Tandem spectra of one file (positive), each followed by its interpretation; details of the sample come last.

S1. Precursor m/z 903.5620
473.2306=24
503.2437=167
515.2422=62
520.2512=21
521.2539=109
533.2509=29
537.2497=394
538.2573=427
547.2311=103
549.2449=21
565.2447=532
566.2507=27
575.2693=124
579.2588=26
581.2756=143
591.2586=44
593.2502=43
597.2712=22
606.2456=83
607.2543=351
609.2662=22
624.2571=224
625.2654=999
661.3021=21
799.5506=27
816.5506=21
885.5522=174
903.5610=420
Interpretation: Tentatively C=Cc1c(C)c2cc3nc(c4c5nc(cc6[nH]c(cc1[nH]2)c(C)c6CC)C(C)=C5C(=O)OC4(O)C(=O)OC)C(CCC(=O)OCC=C(C)CCCC(C)CCCC(C)CCCC(C)C)C3C or a related isomer (C55H74N4O7, [M+H]+). Observed at 8.2 min.
Chance of each structure for C55H74N4O7 [M+H]+: C=Cc1c(C)c2cc3nc(c4c5nc(cc6[nH]c(cc1[nH]2)c(C)c6CC)C(C)=C5C(=O)OC4(O)C(=O)OC)C(CCC(=O)OCC=C(C)CCCC(C)CCCC(C)CCCC(C)C)C3C, p=0.62; something else, p=0.38
Peaks: m/z 537.2497 C32H33N4O4+; m/z 547.2311 C30H33N3O7+•; m/z 565.2447 C33H33N4O5+; m/z 575.2693 C37H37NO5+•; m/z 581.2756 C34H37N4O5+; m/z 591.2586 C35H35N4O5+; m/z 607.2543 C35H35N4O6+; m/z 624.2571 C35H36N4O7+•; m/z 625.2654 C35H37N4O7+; m/z 885.5522 C55H73N4O6+ loss of H2O; m/z 903.5610 precursor

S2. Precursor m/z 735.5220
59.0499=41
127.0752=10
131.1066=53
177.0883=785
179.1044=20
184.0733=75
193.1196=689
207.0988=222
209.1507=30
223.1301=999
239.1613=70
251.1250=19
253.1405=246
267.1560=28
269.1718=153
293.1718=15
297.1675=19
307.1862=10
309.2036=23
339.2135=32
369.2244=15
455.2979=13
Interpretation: Ranked ion formulas (unconfirmed): C37H76NaO12+ 0.29. Low-mass fragments fit 131.1066 C7H15O2+. Observed at 8.1 min.

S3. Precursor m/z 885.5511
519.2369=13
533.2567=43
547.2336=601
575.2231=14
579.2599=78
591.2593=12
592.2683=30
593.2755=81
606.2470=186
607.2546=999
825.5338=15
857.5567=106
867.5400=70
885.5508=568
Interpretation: Tentatively Pheophytin-b, C=Cc1c(C)c2cc3nc(c4c5[nH]c(cc6nc(cc1[nH]2)C(C=O)=C6CC)c(C)c5C(=O)C4C(=O)OC)C(CCC(=O)OCC=C(C)CCCC(C)CCCC(C)CCCC(C)C)C3C or a related isomer (C55H72N4O6, [M+H]+). This scan alone may not settle the call. Observed at 7.9 min.
Chance of each structure for C55H72N4O6 [M+H]+: Pheophytin-b, C=Cc1c(C)c2cc3nc(c4c5[nH]c(cc6nc(cc1[nH]2)C(C=O)=C6CC)c(C)c5C(=O)C4C(=O)OC)C(CCC(=O)OCC=C(C)CCCC(C)CCCC(C)CCCC(C)C)C3C, p=0.61; something else, p=0.39
Peaks: m/z 547.2336 C33H31N4O4+; m/z 579.2599 C34H35N4O5+; m/z 593.2755 C35H37N4O5+; m/z 606.2470 C35H34N4O6+•; m/z 607.2546 C35H35N4O6+; m/z 857.5567 C54H73N4O5+ loss of CO; m/z 867.5400 C55H71N4O5+ loss of H2O; m/z 885.5508 precursor

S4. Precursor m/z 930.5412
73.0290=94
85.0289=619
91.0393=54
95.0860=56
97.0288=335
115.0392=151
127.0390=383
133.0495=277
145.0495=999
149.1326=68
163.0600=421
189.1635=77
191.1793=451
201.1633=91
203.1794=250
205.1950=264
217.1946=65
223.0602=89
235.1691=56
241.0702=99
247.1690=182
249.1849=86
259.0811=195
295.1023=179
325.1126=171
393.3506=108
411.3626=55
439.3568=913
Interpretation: Tentatively CC1(C)CCC2(C(=O)O)CCC3(C)C(=CCC4C5(C)CCC(OC6OC(COC7OCC(O)C(O)C7O)C(O)C(O)C6OC6OC(CO)C(O)C(O)C6O)C(C)(C)C5CCC43C)C2C1 or a related isomer (C47H76O17, [M+NH4]+). Observed at 7.4 min.
Peaks: m/z 73.0290 C3H5O2+; m/z 85.0289 C4H5O2+; m/z 91.0393 C3H7O3+; m/z 95.0860 C7H11+; m/z 97.0288 C5H5O2+; m/z 115.0392 C5H7O3+; m/z 133.0495 C5H9O4+; m/z 163.0600 C6H11O5+; m/z 205.1950 C15H25+; m/z 217.1946 C16H25+; m/z 223.0602 C11H11O5+; m/z 235.1691 C15H23O2+; m/z 241.0702 C11H13O6+; m/z 247.1690 C16H23O2+; m/z 249.1849 C16H25O2+; m/z 259.0811 C11H15O7+; m/z 295.1023 C11H19O9+; m/z 325.1126 C12H21O10+; m/z 393.3506 C29H45+; m/z 411.3626 C29H47O+; m/z 439.3568 C30H47O2+

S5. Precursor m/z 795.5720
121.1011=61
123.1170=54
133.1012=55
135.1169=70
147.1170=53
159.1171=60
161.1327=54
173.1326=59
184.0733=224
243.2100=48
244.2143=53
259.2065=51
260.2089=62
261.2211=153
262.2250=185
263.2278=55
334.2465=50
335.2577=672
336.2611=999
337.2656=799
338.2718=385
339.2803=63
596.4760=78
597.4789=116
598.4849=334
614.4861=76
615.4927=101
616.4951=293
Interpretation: Tentative composition C45H81NO8P+. What was isolated is the M+1 isotope of that ion. Observed at 8.2 min.

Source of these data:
Sample origin: Aralia nudicaulis
Instrument: Orbitrap Fusion
Setting: botanical garden, adult live plants
Material: leaf
Title: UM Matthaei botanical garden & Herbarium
